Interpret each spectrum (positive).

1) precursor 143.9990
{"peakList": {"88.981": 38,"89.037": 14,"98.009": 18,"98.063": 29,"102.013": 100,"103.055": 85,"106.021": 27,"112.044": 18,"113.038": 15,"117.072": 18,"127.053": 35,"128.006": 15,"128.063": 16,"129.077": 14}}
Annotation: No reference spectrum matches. No formula scored well. Eluted at 1.3 min.

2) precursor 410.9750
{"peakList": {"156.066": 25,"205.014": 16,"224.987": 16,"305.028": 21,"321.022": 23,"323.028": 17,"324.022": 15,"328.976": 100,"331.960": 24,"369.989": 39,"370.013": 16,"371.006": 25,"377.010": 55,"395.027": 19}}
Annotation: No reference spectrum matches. No formula scored well. Small ions: 156.066 C7H10NO3+. Eluted at 1.3 min.

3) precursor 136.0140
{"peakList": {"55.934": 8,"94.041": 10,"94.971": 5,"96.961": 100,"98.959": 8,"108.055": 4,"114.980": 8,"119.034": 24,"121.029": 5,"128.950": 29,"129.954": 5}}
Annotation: Likely inorganic or metal-containing ion. (p = 0.80). Eluted at 1.4 min.

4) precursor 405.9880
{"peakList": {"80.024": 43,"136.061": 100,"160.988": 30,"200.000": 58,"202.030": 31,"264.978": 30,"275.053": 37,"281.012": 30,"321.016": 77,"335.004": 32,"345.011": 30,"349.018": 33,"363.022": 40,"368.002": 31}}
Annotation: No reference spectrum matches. No formula scored well. Small ions: 80.024 C3H2N3+. Eluted at 1.4 min.

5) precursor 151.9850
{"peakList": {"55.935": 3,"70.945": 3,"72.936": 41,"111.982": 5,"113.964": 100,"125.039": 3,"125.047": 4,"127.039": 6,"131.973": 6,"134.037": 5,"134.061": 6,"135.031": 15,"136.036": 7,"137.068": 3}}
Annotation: Likely inorganic or metal-containing ion. (p = 0.80). Eluted at 1.4 min.

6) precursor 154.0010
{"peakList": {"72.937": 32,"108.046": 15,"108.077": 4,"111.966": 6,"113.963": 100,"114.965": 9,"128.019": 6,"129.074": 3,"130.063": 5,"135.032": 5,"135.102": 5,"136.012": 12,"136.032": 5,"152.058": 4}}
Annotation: Likely inorganic or metal-containing ion. (p = 0.80). Eluted at 1.4 min.

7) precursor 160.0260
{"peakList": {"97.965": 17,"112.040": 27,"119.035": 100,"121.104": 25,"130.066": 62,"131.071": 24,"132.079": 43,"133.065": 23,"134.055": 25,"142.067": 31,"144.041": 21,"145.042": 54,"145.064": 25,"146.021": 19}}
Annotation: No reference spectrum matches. No formula scored well. Small ions: 112.040 C5H6NO2+. Eluted at 1.5 min.

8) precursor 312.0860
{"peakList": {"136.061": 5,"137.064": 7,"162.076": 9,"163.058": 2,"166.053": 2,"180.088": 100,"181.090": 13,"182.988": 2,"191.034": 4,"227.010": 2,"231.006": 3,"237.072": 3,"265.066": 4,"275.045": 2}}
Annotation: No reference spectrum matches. No formula scored well. Eluted at 1.5 min.

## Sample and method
Organism or sample type: Lecanicillium psalliotae
MS platform: Xevo TQ MS
Sample metadata: medium: brown rice; strain: H35
Data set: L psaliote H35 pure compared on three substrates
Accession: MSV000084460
